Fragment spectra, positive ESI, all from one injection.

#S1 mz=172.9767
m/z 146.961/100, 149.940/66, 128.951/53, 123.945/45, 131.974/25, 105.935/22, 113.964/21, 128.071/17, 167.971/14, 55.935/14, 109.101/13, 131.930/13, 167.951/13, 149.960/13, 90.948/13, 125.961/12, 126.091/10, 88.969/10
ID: Reads as inorganic or metal-containing ion. Retention 1.8 min.

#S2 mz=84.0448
m/z 84.045/100 <C4H6NO+ precursor>, 56.050/23 <C3H6N+ (CO lost)>, 72.028/6, 55.055/4, 81.034/3, 53.003/1 <C3HO+ (CH5N lost)>, 57.034/1, 67.055/1
ID: C4H6NO+; most likely C4H5NO as [M+H]+. No structure assigned. Retention 1.9 min.

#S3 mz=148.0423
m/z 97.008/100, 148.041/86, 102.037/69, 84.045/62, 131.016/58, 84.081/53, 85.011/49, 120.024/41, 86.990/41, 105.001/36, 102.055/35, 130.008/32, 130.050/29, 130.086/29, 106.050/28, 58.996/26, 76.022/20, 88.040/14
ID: Neutral losses: NH3 to 131.016, CH2O2 to 102.037. Small ions: 102.055 C4H8NO2+, 88.040 C3H6NO2+, 84.081 C5H10N+, 84.045 C4H6NO+. Retention 1.9 min.

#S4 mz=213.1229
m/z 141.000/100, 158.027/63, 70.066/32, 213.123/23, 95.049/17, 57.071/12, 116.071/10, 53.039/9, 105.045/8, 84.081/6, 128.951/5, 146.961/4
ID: C10H17N2O3+; most likely C10H16N2O3 as [M+H]+. No structure assigned. Some main peaks are unassigned, so the spectrum may be mixed. Retention 1.9 min.

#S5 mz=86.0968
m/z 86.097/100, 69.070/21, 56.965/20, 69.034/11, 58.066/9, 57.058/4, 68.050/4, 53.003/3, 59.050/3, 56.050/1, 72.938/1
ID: Neutral losses: NH3 to 69.070, C2H4 to 58.066. Retention 1.8 min.

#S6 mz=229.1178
m/z 70.066/100 <C4H8N+ (C6H9NO4 lost)>, 97.029/64 <C5H5O2+ (C5H12N2O2 lost)>, 229.118/54 <C10H17N2O4+ precursor>, 69.034/39 <C4H5O+ (C6H12N2O3 lost)>, 132.065/18 <C5H10NO3+ (C5H7NO lost)>, 100.076/11 <C5H10NO+ (C5H7NO3 lost)>, 153.102/10 <C8H13N2O+ (C2H4O3 lost)>, 58.066/9 <C3H8N+ (C7H9NO4 lost)>, 142.087/8 <C7H12NO2+ (C3H5NO2 lost)>, 184.108/8, 115.039/7 <C5H7O3+ (C5H10N2O lost)>, 211.107/6 <C10H15N2O3+ (H2O lost)>, 85.029/6 <C4H5O2+ (C6H12N2O2 lost)>, 110.060/6 <C6H8NO+ (C4H9NO3 lost)>, 135.091/5 <C8H11N2+ (C2H6O4 lost)>, 84.081/5 <C5H10N+ (C5H7NO4 lost)>, 81.034/5 <C5H5O+ (C5H12N2O3 lost)>, 169.098/4 <C8H13N2O2+ (C2H4O2 lost)>
ID: C10H17N2O4+; most likely C10H16N2O4 as [M+H]+. No structure assigned. Retention 1.8 min.

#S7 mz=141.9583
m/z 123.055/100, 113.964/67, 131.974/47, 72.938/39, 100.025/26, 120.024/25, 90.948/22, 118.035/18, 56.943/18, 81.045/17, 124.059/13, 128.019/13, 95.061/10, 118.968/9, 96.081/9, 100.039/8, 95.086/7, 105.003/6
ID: Reads as iron adduct ion (FeC3H4NO2+). Retention 1.8 min.

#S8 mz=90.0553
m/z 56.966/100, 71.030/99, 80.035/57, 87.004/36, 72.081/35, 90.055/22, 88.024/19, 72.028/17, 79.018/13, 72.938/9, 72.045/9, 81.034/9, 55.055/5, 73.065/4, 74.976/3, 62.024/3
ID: No confident match or formula. Retention 1.9 min.

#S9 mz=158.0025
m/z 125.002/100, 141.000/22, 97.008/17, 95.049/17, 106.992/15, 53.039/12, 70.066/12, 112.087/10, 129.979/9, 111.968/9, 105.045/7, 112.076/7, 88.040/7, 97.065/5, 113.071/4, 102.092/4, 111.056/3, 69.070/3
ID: Unassigned. Retention 1.9 min.

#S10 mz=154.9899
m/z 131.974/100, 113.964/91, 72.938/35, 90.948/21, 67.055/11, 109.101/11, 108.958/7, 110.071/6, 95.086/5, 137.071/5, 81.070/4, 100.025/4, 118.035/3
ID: Reads as inorganic or metal-containing ion. Retention 1.8 min.

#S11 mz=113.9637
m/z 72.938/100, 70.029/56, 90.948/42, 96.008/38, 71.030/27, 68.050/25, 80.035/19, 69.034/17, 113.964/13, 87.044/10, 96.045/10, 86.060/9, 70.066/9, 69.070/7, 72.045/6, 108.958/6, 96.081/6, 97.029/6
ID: Reads as iron adduct ion (FeC2H4NO+). Retention 1.8 min.

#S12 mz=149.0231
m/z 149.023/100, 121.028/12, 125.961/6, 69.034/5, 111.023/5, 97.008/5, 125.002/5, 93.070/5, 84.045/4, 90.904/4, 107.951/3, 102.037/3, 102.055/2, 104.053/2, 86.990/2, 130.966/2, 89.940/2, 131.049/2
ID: Neutral losses: CO to 121.028. Small ions: 102.055 C4H8NO2+, 84.045 C4H6NO+. Retention 1.8 min.

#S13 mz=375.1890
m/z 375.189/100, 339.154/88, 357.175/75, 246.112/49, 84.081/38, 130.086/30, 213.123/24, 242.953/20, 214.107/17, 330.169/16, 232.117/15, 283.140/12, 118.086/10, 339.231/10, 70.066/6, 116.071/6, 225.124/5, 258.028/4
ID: Neutral losses: CH3NO to 330.169. Small ions: 130.086 C6H12NO2+, 118.086 C5H12NO2+, 116.071 C5H10NO2+, 84.081 C5H10N+, 70.066 C4H8N+. Retention 1.8 min.

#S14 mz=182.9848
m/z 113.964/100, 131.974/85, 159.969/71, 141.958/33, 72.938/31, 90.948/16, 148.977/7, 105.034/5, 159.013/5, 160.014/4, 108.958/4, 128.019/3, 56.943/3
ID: Reads as inorganic or metal-containing ion. Retention 1.8 min.

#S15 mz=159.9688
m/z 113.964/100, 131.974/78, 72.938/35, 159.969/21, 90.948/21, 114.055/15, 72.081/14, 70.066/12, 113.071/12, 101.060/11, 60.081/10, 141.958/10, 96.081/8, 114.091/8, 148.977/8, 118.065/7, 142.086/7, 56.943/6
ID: Reads as inorganic or metal-containing ion. Retention 1.8 min.

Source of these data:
Sample origin: Mus musculus
Treatment: high-fat diet
Project: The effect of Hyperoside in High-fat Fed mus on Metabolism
Tags: hyperin, intestinal flora, transcriptomics, metabolomics
